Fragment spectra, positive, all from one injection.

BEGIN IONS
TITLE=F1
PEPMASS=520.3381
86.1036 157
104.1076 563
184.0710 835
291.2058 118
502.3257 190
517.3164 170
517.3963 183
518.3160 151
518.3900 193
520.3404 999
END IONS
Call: Composition C26H51NO7P+; not identified further. tR 5.6 min.

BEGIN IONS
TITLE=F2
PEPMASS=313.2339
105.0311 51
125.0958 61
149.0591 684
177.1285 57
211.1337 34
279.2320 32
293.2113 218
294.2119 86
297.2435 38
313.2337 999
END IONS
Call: Ion formula probably C16H34NaO4+. Another ion of the same compound would help confirm this. tR 5.5 min.

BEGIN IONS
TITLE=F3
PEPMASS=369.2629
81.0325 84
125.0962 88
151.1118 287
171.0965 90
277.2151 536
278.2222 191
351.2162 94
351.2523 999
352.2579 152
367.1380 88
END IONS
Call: Likely formula C21H36O5 ([M+H]+, ion C21H37O5+). tR 5.6 min.
Annotated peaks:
- m/z 81.0325 C5H5O+
- m/z 125.0962 C8H13O+
- m/z 151.1118 C10H15O+
- m/z 277.2151 C18H29O2+ (C3H8O3 lost)
- m/z 278.2222 C18H30O2+•
- m/z 351.2523 C21H35O4+ (H2O lost)

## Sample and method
Source: Homo sapiens
Acquired on: maXis
Material: feces
Dataset: Danone fermentation study
Keywords: fecal, fermentation, fermented foods
MassIVE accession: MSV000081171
